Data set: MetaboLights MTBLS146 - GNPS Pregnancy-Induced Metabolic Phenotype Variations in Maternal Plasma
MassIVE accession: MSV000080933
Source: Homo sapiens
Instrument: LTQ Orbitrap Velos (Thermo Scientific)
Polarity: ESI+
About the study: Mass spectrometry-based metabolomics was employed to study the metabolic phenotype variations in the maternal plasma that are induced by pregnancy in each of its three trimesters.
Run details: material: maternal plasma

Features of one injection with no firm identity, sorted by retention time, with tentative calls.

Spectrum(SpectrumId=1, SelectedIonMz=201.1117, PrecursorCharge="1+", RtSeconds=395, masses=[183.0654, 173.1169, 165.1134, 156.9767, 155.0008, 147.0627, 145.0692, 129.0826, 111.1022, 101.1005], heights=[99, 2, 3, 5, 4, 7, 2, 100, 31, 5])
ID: Best ion formula, uncertain: C10H17O4+. This scan alone may not settle the call. Much of the strong signal is not assigned to this ion.

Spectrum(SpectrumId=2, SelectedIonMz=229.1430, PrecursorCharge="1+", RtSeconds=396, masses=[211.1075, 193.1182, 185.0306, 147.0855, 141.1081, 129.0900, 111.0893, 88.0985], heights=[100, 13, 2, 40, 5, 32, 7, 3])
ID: Best ion formula, uncertain: C12H21O4+. This scan alone may not settle the call. Much of the strong signal is not assigned to this ion.

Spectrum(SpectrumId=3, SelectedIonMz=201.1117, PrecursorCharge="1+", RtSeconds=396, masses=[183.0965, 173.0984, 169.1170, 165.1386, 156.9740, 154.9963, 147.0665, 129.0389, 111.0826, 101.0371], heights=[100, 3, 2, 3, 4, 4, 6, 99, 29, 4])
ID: Best ion formula, uncertain: C10H17O4+. This scan alone may not settle the call. Much of the strong signal is not assigned to this ion.

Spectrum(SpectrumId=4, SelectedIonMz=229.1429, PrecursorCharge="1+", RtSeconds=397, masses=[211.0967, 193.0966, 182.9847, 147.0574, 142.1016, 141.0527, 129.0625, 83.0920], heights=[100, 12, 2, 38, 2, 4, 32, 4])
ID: Best ion formula, uncertain: C12H21O4+. This scan alone may not settle the call. Much of the strong signal is not assigned to this ion.

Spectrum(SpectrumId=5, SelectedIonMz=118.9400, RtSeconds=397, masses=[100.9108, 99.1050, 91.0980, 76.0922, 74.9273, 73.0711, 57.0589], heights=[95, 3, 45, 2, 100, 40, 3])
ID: Likely inorganic or metal-containing ion. This scan alone may not settle the call. Confidence 0.78.

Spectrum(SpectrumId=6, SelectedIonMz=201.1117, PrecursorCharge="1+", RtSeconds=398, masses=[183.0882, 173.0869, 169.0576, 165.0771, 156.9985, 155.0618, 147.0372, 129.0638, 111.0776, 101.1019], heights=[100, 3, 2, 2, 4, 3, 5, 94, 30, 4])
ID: Best ion formula, uncertain: C10H17O4+. This scan alone may not settle the call. Much of the strong signal is not assigned to this ion.

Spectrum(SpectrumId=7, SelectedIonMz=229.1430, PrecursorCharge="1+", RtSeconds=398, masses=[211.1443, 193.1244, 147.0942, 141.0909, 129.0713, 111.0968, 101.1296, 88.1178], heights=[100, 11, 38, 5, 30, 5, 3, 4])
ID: Best ion formula, uncertain: C12H21O4+. This scan alone may not settle the call. Much of the strong signal is not assigned to this ion.

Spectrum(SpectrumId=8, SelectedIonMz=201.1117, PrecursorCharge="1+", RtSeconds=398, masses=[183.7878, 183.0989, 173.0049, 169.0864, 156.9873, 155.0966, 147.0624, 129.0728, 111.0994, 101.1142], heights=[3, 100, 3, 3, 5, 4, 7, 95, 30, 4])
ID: Best ion formula, uncertain: C10H17O4+. This scan alone may not settle the call. Much of the strong signal is not assigned to this ion.

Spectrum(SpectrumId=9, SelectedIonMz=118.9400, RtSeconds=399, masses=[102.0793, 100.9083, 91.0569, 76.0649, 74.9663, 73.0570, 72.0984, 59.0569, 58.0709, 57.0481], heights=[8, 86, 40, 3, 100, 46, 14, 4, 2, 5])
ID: Likely inorganic or metal-containing ion. This scan alone may not settle the call. Confidence 0.78.

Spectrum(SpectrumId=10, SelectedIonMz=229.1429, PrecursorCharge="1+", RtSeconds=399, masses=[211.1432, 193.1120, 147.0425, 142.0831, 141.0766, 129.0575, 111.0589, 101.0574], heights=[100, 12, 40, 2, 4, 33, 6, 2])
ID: Best ion formula, uncertain: C12H21O4+. This scan alone may not settle the call. Much of the strong signal is not assigned to this ion.

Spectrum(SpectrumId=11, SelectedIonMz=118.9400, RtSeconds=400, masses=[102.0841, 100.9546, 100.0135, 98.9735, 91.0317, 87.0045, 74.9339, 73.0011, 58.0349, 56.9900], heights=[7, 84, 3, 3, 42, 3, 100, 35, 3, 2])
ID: Likely inorganic or metal-containing ion. This scan alone may not settle the call. Confidence 0.78.

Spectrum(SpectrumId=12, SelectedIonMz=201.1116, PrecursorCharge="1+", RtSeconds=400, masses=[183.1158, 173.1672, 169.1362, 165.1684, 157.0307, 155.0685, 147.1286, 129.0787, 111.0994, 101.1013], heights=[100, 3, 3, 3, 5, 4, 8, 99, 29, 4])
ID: Best ion formula, uncertain: C10H17O4+. This scan alone may not settle the call. Much of the strong signal is not assigned to this ion.

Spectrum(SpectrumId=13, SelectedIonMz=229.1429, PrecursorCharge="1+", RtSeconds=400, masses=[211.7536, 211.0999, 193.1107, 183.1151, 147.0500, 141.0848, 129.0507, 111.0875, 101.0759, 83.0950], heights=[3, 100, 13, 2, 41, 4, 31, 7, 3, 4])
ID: Best ion formula, uncertain: C12H21O4+. This scan alone may not settle the call. Much of the strong signal is not assigned to this ion.

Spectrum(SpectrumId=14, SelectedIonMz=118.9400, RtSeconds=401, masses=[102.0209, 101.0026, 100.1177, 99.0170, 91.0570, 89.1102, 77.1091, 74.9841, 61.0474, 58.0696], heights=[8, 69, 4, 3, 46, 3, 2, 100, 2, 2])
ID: Likely inorganic or metal-containing ion. This scan alone may not settle the call. Confidence 0.78.

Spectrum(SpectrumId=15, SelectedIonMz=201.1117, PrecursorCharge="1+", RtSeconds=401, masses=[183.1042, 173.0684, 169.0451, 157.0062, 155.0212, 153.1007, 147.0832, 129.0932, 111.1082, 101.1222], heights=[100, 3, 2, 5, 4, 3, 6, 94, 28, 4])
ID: Best ion formula, uncertain: C10H17O4+. This scan alone may not settle the call. Much of the strong signal is not assigned to this ion.
